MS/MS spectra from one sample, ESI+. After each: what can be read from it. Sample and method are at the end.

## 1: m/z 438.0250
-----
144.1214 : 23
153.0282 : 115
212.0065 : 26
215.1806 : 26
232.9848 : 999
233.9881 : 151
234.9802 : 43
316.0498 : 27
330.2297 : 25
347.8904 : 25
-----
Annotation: Likely inorganic or metal-containing ion. (p = 0.80). It comes off at 2.2 min.

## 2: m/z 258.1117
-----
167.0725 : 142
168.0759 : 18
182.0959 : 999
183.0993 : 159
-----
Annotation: Ion C15H16NO3+, likely [M+H]+ of C15H15NO3; structure open. (p = 0.86). It comes off at 2.5 min.
Ranked candidates for C15H15NO3 [M+H]+: 2-(1-phenyl-1-pyridin-2-ylethoxy)acetic acid, CC(OCC(=O)O)(c1ccccc1)c1ccccn1 16%; not listed 84%
Peak formulas, by exact mass: m/z 167.0725 C12H9N+•; m/z 182.0959 C13H12N+ (loss of C2H4O3)

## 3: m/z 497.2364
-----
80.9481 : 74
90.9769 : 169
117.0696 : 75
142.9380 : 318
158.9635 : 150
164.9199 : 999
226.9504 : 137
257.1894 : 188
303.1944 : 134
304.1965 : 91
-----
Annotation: Ion formula C25H37O10+; adduct and structure open. This scan alone may not settle the call. Much of the strong signal is not assigned to this ion. It comes off at 3.2 min.

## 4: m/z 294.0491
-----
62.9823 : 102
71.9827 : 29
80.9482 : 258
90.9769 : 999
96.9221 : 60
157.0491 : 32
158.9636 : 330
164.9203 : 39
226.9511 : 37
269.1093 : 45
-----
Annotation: Likely inorganic or metal-containing ion. (p = 0.80). It comes off at 4.1 min.

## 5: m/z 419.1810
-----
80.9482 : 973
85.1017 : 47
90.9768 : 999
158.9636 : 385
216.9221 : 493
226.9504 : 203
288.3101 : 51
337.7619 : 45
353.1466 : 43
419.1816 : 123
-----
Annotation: Best ion formula, uncertain: C24H28NaO5+. This ion alone may not settle the call. Much of the strong signal is not assigned to this ion. It comes off at 5.8 min.

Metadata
Species: Homo sapiens
Acquired on: Q Exactive
Sample metadata: material: blood plasma
Dataset: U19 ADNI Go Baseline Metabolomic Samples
